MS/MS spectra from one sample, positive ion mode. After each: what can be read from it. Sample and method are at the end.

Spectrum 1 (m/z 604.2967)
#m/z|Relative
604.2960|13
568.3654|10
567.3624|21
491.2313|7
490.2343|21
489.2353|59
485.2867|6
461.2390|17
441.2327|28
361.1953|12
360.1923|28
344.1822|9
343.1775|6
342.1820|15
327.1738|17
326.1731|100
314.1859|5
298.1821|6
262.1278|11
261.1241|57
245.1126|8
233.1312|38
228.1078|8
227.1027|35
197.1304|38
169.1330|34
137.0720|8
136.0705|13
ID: Likely beta-casochemotide-1, CC(C)C(NC(=O)C1CCCN1C(=O)C(N)Cc1ccc(O)cc1)C(=O)NC(CCC(=O)O)C(=O)N1CCCC1C(=O)O or a close isomer (C29H41N5O9, [M+H]+). Class: Polypeptides. Elutes at 112 s.
Chance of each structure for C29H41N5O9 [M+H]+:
  0.73 beta-casochemotide-1, CC(C)C(NC(=O)C1CCCN1C(=O)C(N)Cc1ccc(O)cc1)C(=O)NC(CCC(=O)O)C(=O)N1CCCC1C(=O)O
  0.27 none of these
Peak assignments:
  136.0705 = C3H10N3O3+
  137.0720 = C7H9N2O+
  169.1330 = C9H17N2O+
  227.1027 = C10H15N2O4+
  245.1126 = C10H17N2O5+
  261.1241 = C14H17N2O3+
  298.1821 = C19H24NO2+
  342.1820 = C19H24N3O3+
  489.2353 = C24H33N4O7+
  604.2960 = C29H42N5O9+ (precursor)

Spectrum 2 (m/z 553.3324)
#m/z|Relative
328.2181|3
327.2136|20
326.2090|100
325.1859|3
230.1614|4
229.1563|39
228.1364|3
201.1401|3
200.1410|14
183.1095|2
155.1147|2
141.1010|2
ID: Tentatively CCC(C)C(NC(=O)C(N)CC(N)=O)C(=O)N1CCCC1C(=O)N1CCCC1C(=O)NC(CC(C)C)C(=O)O or a related isomer (C26H44N6O7, [M+H]+). Class: Polypeptides. Elutes at 122 s.
Chance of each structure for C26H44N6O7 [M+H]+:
  0.30 CCC(C)C(NC(=O)C(N)CC(N)=O)C(=O)N1CCCC1C(=O)N1CCCC1C(=O)NC(CC(C)C)C(=O)O
  0.10 CCC(C)C(NC(=O)C1CCCN1C(=O)C1CCCN1C(=O)C(NC(=O)C(N)CC(N)=O)C(C)CC)C(=O)O (in silico)
  0.60 none of these

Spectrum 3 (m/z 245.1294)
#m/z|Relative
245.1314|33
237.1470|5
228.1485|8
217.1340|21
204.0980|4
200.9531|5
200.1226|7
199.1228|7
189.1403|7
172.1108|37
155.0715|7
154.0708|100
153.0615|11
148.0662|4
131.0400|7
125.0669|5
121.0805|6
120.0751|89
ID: Composition C14H17N2O2+; not identified further. Some main peaks are unassigned, so the spectrum may be mixed. Elutes at 125 s.

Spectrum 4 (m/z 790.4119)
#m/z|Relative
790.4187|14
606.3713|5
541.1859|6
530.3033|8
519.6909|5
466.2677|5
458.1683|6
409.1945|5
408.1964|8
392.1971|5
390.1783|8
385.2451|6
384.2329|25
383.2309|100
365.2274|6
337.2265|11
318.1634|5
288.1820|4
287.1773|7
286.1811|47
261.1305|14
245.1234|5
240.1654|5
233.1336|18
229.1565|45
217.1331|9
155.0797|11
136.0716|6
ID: Tentatively CCC(C)C(NC(=O)C1CCCN1C(=O)CNC(=O)C1CCCN1C(=O)C(Cc1ccccc1)NC(=O)C1CCCN1C(=O)C(N)Cc1ccc(O)cc1)C(=O)O or a related isomer (C41H55N7O9, [M+H]+). Elutes at 135 s.
Chance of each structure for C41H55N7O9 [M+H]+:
  0.65 CCC(C)C(NC(=O)C1CCCN1C(=O)CNC(=O)C1CCCN1C(=O)C(Cc1ccccc1)NC(=O)C1CCCN1C(=O)C(N)Cc1ccc(O)cc1)C(=O)O
  0.03 CC(C)CC(NC(=O)C1CCCN1C(=O)CNC(=O)C1CCCN1C(=O)C(Cc1ccccc1)NC(=O)C1CCCN1C(=O)C(N)Cc1ccc(O)cc1)C(=O)O (in silico)
  0.32 none of these
Peak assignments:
  136.0716 = C3H10N3O3+
  217.1331 = C13H17N2O+
  240.1654 = C7H22N5O4+
  245.1234 = C9H17N4O4+
  541.1859 = C32H29O8+
  790.4187 = C41H56N7O9+ (precursor)

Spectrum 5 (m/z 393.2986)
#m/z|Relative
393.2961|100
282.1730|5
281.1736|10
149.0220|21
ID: Best ion formula, uncertain: C24H41O4+. Elutes at 300 s.
Peak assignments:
  149.0220 = C8H5O3+
  281.1736 = C16H25O4+
  393.2961 = C24H41O4+ (precursor)

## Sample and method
Study organism: Multiple
Acquired on: micrOTOF-Q II
Preparation in this study: Ethyl acetate extracts of isolate cultures; LC-MS on micrOTOF-Q II.
Extract: ethyl acetate
Strain: isolate 205
Treatment: root exudate added
